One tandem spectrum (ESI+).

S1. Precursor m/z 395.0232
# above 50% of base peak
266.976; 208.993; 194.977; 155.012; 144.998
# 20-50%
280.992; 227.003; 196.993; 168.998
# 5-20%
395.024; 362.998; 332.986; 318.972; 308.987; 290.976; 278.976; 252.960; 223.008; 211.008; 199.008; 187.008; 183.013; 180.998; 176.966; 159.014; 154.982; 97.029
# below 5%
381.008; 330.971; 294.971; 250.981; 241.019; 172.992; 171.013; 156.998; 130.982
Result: Small ions: 97.029 C5H5O2+. Tentative formulas, best first: C10H12N4O11P+ (score 0.09, explains 100%). Eluted at 10.3 min.

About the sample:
Mass spectrometer: Q Exactive HF
Method: LC-HRMS Q Exactive HF, positive mode
Extract: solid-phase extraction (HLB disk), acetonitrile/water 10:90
Material: river surface water
Setting: river, Luxembourg monitoring
Data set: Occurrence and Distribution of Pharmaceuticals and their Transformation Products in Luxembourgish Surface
